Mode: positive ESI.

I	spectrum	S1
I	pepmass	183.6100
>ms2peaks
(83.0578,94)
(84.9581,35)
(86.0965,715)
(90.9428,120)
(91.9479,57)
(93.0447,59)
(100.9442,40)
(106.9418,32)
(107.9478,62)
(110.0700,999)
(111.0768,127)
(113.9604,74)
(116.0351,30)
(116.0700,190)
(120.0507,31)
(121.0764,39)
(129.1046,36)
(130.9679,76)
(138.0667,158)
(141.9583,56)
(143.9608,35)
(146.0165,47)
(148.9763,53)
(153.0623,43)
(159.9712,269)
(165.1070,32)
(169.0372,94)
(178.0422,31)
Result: No formula scored well. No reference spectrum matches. RT 0.5 min.

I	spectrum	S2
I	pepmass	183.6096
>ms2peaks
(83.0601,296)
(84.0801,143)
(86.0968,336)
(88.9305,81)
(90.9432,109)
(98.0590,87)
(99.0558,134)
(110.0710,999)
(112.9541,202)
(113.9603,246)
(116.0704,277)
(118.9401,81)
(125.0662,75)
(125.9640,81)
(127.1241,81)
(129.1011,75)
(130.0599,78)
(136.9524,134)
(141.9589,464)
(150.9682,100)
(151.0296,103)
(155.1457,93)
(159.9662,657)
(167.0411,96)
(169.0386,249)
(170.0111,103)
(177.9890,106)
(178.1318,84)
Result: No formula scored well. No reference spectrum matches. RT 0.6 min.

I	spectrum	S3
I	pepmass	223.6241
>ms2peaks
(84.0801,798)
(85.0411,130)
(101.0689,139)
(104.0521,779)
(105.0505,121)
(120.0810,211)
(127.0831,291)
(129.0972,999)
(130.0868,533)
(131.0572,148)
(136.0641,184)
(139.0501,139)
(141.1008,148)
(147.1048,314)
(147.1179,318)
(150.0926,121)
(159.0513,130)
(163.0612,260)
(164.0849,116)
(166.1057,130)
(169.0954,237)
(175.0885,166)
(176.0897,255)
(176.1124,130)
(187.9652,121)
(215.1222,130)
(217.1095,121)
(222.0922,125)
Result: No formula scored well. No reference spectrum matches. RT 0.6 min.

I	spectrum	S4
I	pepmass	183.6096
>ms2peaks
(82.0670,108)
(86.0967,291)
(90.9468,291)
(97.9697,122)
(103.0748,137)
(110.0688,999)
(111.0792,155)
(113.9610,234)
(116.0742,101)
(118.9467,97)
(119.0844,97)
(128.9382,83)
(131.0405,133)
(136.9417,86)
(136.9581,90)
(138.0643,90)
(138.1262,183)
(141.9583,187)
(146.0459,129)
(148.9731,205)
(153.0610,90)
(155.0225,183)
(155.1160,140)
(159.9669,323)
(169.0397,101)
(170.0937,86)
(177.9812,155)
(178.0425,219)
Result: No formula scored well. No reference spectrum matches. RT 0.6 min.

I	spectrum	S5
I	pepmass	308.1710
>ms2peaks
(86.0956,27) C5H12N+
(87.0997,10)
(98.0590,38) C5H8NO+
(125.0695,101)
(126.0707,10)
(126.0908,11)
(129.1035,20)
(130.0617,13)
(130.0890,15)
(137.0700,16)
(147.1122,13)
(152.0934,15)
(167.1175,117) C9H15N2O+ (loss of C5H7N3O2)
(169.1004,12)
(173.1247,10)
(175.0892,15)
(195.1122,549) C10H15N2O2+ (loss of C4H7N3O)
(196.1145,36)
(202.1142,14)
(219.1342,11)
(242.1599,10)
(243.0473,12)
(244.1653,19)
(249.0329,11)
(255.8193,15)
(269.0243,23)
(287.0328,25)
(308.1701,999) C14H22N5O3+ (precursor)
Result: Likely formula C14H21N5O3 ([M+H]+, ion C14H22N5O3+). Estimated probability 0.78. RT 0.6 min.

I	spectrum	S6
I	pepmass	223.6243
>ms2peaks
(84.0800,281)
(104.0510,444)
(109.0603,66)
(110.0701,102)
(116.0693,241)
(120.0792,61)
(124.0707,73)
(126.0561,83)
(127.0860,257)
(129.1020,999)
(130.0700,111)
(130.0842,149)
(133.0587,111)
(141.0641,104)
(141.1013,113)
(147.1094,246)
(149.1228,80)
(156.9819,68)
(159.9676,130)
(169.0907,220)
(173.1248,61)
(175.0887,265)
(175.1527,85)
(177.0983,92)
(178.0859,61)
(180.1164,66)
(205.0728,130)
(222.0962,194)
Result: No formula scored well. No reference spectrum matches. RT 0.6 min.

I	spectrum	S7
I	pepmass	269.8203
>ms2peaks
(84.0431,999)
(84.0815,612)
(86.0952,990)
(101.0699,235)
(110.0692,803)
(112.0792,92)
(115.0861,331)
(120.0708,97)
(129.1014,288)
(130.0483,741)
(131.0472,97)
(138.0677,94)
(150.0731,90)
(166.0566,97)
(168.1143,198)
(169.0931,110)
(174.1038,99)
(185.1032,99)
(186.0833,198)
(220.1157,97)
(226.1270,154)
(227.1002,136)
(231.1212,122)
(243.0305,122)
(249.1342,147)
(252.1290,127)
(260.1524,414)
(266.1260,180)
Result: No formula scored well. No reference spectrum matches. RT 0.6 min.

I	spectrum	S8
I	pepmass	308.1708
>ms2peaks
(84.0476,17)
(86.0961,24) C5H12N+
(98.0598,50) C5H8NO+
(110.0698,22) C5H8N3+ (loss of C9H14N2O3)
(115.0850,13)
(122.0940,25)
(125.0442,18)
(125.0695,89) C6H9N2O+ (loss of C8H13N3O2)
(130.0845,16)
(134.0591,12)
(136.0723,12)
(137.0692,14)
(141.0689,12)
(141.1049,14)
(147.1065,16)
(154.0728,19) C5H8N5O+ (loss of C9H14O2)
(166.0986,35)
(167.1164,159) C9H15N2O+ (loss of C5H7N3O2)
(195.0633,14)
(195.1125,480) C10H15N2O2+ (loss of C4H7N3O)
(196.1157,41)
(202.1418,12)
(217.1169,12)
(247.1083,16)
(261.1803,13)
(285.0302,12)
(287.0318,20)
(308.1706,999) C14H22N5O3+ (precursor)
Result: Likely formula C14H21N5O3 ([M+H]+, ion C14H22N5O3+). Estimated probability 0.78. RT 0.6 min.

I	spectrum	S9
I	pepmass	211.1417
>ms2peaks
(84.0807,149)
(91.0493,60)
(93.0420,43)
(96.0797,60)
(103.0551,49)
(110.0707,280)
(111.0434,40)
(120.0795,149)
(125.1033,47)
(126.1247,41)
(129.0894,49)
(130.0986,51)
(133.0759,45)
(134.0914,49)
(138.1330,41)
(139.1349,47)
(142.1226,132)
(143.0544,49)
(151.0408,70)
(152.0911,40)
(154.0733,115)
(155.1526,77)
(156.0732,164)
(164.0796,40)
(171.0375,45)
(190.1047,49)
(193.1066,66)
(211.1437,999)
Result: Losses from the precursor: C3H9NO2 to 120.0795. Small ions: 155.1526 C9H19N2+, 84.0807 C5H10N+. No formula scored well. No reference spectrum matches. RT 0.6 min.

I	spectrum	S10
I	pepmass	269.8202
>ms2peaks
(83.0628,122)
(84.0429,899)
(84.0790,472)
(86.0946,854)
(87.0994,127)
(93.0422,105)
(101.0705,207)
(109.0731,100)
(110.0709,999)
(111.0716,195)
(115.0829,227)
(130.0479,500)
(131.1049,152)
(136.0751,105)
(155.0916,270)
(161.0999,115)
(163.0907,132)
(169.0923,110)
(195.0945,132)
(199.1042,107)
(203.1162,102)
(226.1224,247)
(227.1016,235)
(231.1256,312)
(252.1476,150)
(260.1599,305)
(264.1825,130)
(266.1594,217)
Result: No formula scored well. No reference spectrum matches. RT 0.6 min.

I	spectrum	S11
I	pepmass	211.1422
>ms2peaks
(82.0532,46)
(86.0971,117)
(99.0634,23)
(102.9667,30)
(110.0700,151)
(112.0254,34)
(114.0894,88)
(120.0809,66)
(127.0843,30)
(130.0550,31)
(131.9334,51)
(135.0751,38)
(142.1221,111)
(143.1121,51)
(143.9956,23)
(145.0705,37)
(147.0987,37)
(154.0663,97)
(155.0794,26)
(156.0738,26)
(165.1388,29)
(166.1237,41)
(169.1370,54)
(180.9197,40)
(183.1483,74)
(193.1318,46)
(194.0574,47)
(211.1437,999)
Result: Best ion formula, uncertain: C11H19N2O2+. A better scan would help confirm this. RT 0.6 min.

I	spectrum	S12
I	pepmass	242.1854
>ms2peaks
(84.0624,35)
(84.0803,213) C5H10N+ (loss of C7H14N2O2)
(85.0397,123) C3H5N2O+ (loss of C9H19NO)
(86.0961,182) C5H12N+ (loss of C7H12N2O2)
(95.0482,43) C6H7O+ (loss of C6H17N3O)
(96.0807,36)
(110.0706,76) C5H8N3+ (loss of C7H16O2)
(111.0905,31)
(112.0751,157) C6H10NO+ (loss of C6H14N2O)
(113.0079,35)
(113.0320,72)
(113.1065,95) C6H13N2+ (loss of C6H11NO2)
(120.0763,42) C3H10N3O2+ (loss of C9H14)
(123.0909,52) C7H11N2+ (loss of C5H13NO2)
(124.0806,43)
(129.1025,83) C6H13N2O+ (loss of C6H11NO)
(141.1022,252) C7H13N2O+ (loss of C5H11NO)
(152.1405,99)
(155.0920,32)
(163.0899,39)
(170.1036,57)
(197.1635,214) C11H21N2O+ (loss of CH3NO)
(198.1625,72)
(210.0942,39)
(225.1589,999) C12H21N2O2+ (loss of NH3)
(226.1290,37)
(226.1629,101)
(242.1870,971) C12H24N3O2+ (precursor)
Result: Likely formula C12H23N3O2 ([M+H]+, ion C12H24N3O2+). Estimated probability 0.71. RT 0.6 min.
Structure candidates for C12H23N3O2 [M+H]+, most likely first: 3-(4-aminobutyl)-6-(2-methylpropyl)piperazine-2,5-dione, CC(C)CC1NC(=O)C(CCCCN)NC1=O (0.40) | 3-(4-aminobutyl)-6-[(2S)-butan-2-yl]piperazine-2,5-dione, CCC(C)C1NC(=O)C(CCCCN)NC1=O (in silico) (0.10) | not listed (0.50)

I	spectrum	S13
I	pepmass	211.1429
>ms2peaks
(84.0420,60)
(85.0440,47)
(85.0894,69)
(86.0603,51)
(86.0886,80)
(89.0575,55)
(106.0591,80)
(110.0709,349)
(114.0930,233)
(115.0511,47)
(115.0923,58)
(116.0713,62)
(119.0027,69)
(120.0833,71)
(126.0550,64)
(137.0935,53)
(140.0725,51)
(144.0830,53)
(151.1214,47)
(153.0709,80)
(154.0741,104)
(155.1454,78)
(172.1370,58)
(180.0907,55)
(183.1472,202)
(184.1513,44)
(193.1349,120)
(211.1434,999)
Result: Best ion formula, uncertain: C11H19N2O2+. A better scan would help confirm this. RT 0.6 min.

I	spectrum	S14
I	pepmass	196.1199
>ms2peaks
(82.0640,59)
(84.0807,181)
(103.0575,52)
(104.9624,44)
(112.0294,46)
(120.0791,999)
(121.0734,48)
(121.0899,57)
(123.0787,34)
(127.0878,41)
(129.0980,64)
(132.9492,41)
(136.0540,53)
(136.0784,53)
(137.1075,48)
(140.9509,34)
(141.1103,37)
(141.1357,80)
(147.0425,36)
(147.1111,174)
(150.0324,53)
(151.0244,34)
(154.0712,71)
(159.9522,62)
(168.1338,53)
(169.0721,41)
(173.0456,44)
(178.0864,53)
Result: No formula scored well. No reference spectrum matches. RT 0.7 min.

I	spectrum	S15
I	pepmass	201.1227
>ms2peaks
(86.0961,920) C5H12N+ (loss of C4H5NO3)
(99.0547,66) C4H7N2O+ (loss of C5H10O2)
(110.1048,58)
(112.0871,74)
(114.0404,58)
(114.0857,196)
(116.0636,74)
(126.0832,86)
(127.1245,71)
(128.1054,198) C7H14NO+ (loss of C2H3NO2)
(129.1012,89) C6H13N2O+ (loss of C3H4O2)
(130.0864,66) C6H12NO2+ (loss of C3H5NO)
(132.0559,69)
(153.1015,127) C8H13N2O+ (loss of CH4O2)
(153.9575,48)
(154.1061,125)
(156.1027,130) C8H14NO2+ (loss of CH3NO)
(158.9885,71)
(166.0844,61) C9H12NO2+ (loss of H2O + NH3)
(173.1273,674) C8H17N2O2+ (loss of CO)
(174.1308,53)
(176.9773,97)
(181.0803,58)
(182.0773,76)
(183.1071,107)
(184.1539,104)
(186.0928,76)
(201.1220,999) C9H17N2O3+ (precursor)
Result: Likely formula C9H16N2O3 ([M+H]+, ion C9H17N2O3+). Estimated probability 0.72. RT 0.7 min.
Structure candidates, most likely first: Cyclo-(Ile-Ser), CCC(C)C1NC(=O)C(CO)NC1=O as [M+H]+ (0.08) | CC(C)CC1N=C(O)C(CO)N=C1O as [M+H]+ (0.05) | Serylleucine, CC(C)CC(NC(=O)C(N)CO)C(=O)O as [M+H-H2O]+ (0.04) | not listed (0.83)

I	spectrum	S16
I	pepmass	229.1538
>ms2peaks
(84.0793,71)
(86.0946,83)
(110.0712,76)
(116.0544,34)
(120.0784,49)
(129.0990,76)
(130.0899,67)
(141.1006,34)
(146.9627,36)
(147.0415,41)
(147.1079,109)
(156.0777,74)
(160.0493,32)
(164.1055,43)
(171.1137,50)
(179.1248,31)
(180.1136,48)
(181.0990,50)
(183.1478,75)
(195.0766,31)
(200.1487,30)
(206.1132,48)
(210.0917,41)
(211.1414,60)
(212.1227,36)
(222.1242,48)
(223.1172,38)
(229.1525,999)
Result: The ion is C11H21N2O3+. A better scan would help confirm this. RT 0.7 min.

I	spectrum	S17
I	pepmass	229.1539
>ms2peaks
(84.0806,107) C5H10N+ (loss of C6H11NO3)
(86.0956,125) C5H12N+ (loss of C6H9NO3)
(98.0932,33)
(105.9293,41)
(110.0711,51)
(113.0354,67) C4H5N2O2+ (loss of C7H16O)
(114.1096,37)
(115.0834,41)
(116.0468,33)
(120.0716,38)
(128.1068,67) C7H14NO+ (loss of C4H7NO2)
(136.0725,77)
(138.0711,41)
(141.1016,61) C7H13N2O+ (loss of C4H8O2)
(143.1125,46)
(146.9552,40)
(147.1205,43)
(169.0972,60) C8H13N2O2+ (loss of C3H8O)
(178.9203,36)
(178.9913,37)
(179.1318,73)
(181.0977,63) C9H13N2O2+ (loss of C2H8O)
(183.0865,44)
(183.1475,122) C10H19N2O+ (loss of CH2O2)
(183.1696,36)
(211.1073,481)
(212.1051,48)
(229.1546,999) C11H21N2O3+ (precursor)
Result: Likely formula C11H20N2O3 ([M+H]+, ion C11H21N2O3+). A better scan would help confirm this. Estimated probability 0.90. RT 0.7 min.

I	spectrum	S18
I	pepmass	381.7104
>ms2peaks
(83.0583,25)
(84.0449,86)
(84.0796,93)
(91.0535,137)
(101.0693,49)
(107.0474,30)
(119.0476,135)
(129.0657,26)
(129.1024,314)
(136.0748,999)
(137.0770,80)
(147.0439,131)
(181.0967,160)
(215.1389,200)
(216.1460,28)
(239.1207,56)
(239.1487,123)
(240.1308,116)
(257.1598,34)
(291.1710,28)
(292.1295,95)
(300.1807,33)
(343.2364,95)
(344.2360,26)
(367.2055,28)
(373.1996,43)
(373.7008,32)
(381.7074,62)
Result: Small ions: 84.0796 C5H10N+, 84.0449 C4H6NO+. No formula scored well. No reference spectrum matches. RT 0.7 min.

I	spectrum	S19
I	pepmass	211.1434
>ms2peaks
(84.0843,43)
(85.0403,104) C3H5N2O+ (loss of C8H14O)
(86.0951,200) C5H12N+ (loss of C6H7NO2)
(96.0728,43)
(98.0573,37)
(110.0720,63)
(112.9692,35)
(113.0327,74) C4H5N2O2+ (loss of C7H14)
(113.0640,40)
(113.1061,177) C6H13N2+ (loss of C5H6O2)
(114.0897,172) C6H12NO+ (loss of C5H7NO)
(115.0945,35)
(123.0919,52) C7H11N2+ (loss of C4H8O2)
(134.0768,35)
(138.1076,37)
(139.0802,43)
(141.0999,503)
(153.0663,50) C7H9N2O2+ (loss of C4H10)
(154.0559,40)
(154.0762,104)
(169.0599,37)
(169.0984,157) C8H13N2O2+ (loss of C3H6)
(170.1070,43)
(177.0797,37)
(179.1526,45)
(183.1424,74)
(193.0970,45)
(211.1437,999) C11H19N2O2+ (precursor)
Result: The ion is C11H19N2O2+. Estimated probability 0.96. RT 0.7 min.

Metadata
Species named by the depositors: Escherichia coli
MS platform: maXis 4G
Extract: solid-phase extraction, methanol eluate
Material: culture supernatant
Medium: tryptic soy broth
Data set: AMG Bloom Attack
Tags: bacteria, cultures, bloom
Repository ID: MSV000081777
